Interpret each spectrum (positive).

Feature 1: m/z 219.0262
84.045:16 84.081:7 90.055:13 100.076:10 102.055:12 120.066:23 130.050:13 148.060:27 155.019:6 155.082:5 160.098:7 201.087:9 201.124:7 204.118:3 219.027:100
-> Fragments with one fitting formula: 130.050 C5H8NO3+, 102.055 C4H8NO2+, 90.055 C3H8NO2+. No formula scored well. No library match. Retention 36 s.

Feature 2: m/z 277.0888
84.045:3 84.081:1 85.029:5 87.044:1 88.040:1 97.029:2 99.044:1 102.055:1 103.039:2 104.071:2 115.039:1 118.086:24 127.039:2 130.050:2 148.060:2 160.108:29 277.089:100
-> The ion is C9H18NaO8+. This ion alone may not settle the call. Retention 38 s.

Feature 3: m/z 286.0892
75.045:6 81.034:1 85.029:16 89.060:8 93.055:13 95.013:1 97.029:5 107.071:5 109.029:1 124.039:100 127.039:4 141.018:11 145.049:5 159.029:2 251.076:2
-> Ion formula probably C10H17NNaO7+. This ion alone may not settle the call. Retention 39 s.
Peak formulas, by exact mass: 145.049 C6H9O4+ (loss of C4H8NNaO3); 141.018 C6H5O4+ (loss of C4H12NNaO3); 127.039 C6H7O3+ (loss of C4H10NNaO4); 124.039 C6H6NO2+ (loss of C4H11NaO5); 107.071 C4H11O3+ (loss of C6H6NNaO4); 97.029 C5H5O2+ (loss of C5H12NNaO5); 93.055 C3H9O3+ (loss of C7H8NNaO4); 89.060 C4H9O2+ (loss of C6H8NNaO5); 85.029 C4H5O2+; 75.045 C3H7O2+

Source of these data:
Sample origin: Stachytarpheta cayennensis
Mass spectrometer: Q Exactive
Latitude and longitude as deposited: 21.59 N, 157.96 W
Method: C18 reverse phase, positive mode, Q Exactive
Material: plant
Extract: methanol-water (4:1)
Study: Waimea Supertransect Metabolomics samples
